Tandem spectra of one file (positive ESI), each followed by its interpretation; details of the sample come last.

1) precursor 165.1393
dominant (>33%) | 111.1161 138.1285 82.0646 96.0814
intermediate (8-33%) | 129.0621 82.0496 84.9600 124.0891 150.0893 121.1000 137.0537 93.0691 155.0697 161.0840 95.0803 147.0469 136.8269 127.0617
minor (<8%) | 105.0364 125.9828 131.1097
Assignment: C10H17N2+; most likely C10H16N2 as [M+H]+. No structure assigned. A better scan would help confirm this. Eluted at 5.2 min.

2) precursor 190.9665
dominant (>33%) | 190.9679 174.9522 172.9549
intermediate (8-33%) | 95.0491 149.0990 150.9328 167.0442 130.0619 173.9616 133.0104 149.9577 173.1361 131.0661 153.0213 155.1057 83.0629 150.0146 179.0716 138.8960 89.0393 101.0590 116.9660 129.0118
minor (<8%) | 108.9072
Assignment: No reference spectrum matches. Formula: undetermined. Losses from the precursor: H2O to 172.9549, C2H2O3 to 116.9660. Eluted at 4.8 min.

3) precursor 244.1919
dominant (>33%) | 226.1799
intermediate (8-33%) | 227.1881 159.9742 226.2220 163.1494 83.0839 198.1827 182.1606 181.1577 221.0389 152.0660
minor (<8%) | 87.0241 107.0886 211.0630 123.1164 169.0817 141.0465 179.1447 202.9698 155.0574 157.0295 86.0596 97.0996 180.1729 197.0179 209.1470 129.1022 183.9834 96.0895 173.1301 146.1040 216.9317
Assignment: Composition C13H26NO3+; not identified further. A better scan would help confirm this. Eluted at 5.1 min.

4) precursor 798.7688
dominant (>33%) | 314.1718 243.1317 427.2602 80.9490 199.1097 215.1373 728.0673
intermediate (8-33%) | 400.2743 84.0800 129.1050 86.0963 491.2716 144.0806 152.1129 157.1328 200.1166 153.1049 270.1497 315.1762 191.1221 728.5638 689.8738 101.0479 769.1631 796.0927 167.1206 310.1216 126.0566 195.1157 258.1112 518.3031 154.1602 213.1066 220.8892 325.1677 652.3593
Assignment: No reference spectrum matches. Formula: undetermined. By mass alone: 144.0806 C10H10N+, 86.0963 C5H12N+. Commonly read as 86.0963 (leucine or isoleucine immonium), though other structures fit. Eluted at 4.9 min.

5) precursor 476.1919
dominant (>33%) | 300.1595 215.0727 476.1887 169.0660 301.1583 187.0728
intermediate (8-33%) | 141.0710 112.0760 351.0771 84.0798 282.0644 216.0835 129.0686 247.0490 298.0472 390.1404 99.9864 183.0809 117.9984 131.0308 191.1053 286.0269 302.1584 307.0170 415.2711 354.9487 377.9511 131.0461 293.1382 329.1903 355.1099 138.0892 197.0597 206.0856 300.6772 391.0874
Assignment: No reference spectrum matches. Formula: undetermined. Losses from the precursor: C6H8O6 to 300.1595. By mass alone: 112.0760 C6H10NO+. Eluted at 4.7 min.

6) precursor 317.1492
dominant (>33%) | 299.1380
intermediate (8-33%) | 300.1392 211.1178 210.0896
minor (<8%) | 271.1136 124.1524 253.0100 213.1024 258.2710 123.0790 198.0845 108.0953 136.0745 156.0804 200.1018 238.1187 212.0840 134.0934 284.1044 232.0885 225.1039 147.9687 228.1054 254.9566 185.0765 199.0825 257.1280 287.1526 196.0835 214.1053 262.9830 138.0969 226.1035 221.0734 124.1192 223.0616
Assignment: Composition C17H21N2O4+; not identified further. A better scan would help confirm this. Eluted at 4.7 min.

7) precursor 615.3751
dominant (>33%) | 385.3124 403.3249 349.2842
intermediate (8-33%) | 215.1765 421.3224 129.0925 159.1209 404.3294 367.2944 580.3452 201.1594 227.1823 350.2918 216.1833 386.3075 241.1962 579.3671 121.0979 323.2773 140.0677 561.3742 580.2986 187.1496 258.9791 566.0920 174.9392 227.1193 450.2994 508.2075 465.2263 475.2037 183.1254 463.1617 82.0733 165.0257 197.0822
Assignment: Composition C32H55O11+; not identified further. A better scan would help confirm this. Much of the strong signal is not assigned to this ion. Eluted at 5.4 min.

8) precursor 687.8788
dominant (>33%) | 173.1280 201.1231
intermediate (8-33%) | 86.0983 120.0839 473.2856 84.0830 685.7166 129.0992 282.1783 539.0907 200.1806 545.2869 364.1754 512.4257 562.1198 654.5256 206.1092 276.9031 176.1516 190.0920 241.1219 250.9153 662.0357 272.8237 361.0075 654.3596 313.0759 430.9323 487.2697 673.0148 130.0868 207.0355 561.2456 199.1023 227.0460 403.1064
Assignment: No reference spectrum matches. Formula: undetermined. By mass alone: 130.0868 C6H12NO2+. Eluted at 4.5 min.

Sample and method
Species: Homo sapiens
Acquired on: maXis 4G
Preparation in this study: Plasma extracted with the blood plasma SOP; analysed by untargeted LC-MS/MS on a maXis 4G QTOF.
Material: blood plasma
Clinical group: healthy
Data set: Nobel twin study blood plasma
Repository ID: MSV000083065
